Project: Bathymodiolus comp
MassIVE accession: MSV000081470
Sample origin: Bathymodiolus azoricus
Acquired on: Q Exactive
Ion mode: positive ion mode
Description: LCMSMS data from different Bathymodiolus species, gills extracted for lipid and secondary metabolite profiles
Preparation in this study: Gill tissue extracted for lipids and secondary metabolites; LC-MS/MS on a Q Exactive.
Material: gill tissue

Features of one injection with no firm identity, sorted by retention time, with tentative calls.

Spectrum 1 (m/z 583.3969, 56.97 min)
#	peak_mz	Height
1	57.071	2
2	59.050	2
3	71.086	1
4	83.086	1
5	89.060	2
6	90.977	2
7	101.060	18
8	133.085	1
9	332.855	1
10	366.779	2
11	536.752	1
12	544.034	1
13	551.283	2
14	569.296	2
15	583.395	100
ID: Fragments with one fitting formula: 101.060 C5H9O2+, 89.060 C4H9O2+, 83.086 C6H11+, 71.086 C5H11+, 59.050 C3H7O+, 57.071 C4H9+.

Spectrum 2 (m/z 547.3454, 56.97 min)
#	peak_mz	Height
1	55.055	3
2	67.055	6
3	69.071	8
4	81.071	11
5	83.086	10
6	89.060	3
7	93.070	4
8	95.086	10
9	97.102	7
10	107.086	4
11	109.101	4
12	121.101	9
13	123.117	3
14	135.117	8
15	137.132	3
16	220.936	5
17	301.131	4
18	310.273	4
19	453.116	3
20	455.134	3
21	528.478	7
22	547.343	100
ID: Fragments with one fitting formula: 135.117 C10H15+, 123.117 C9H15+, 121.101 C9H13+, 109.101 C8H13+, 107.086 C8H11+, 97.102 C7H13+, 95.086 C7H11+, 93.070 C7H9+, 89.060 C4H9O2+, 83.086 C6H11+, 81.071 C6H9+, 69.071 C5H9+, 67.055 C5H7+, 55.055 C4H7+. Commonly read as 89.060 (polyethylene glycol unit), though other structures fit.

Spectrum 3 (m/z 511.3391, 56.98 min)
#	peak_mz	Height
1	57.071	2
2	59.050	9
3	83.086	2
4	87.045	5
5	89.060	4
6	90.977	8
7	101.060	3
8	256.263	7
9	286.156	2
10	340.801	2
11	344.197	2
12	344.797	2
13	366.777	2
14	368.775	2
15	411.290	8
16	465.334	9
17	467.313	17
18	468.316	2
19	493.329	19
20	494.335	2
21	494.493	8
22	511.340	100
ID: Ion C30H48NaO5+, likely [M+Na]+ of C30H48O5; structure open. Estimated probability 0.75.
Peak assignments: 57.071 C4H9+ | 59.050 C3H7O+ | 83.086 C6H11+ | 87.045 C4H7O2+ | 101.060 C5H9O2+ | 286.156 C16H23NaO3+• | 344.197 C19H29NaO4+• | 465.334 C29H46NaO3+ | 493.329 C30H46NaO4+ | 511.340 C30H48NaO5+ precursor
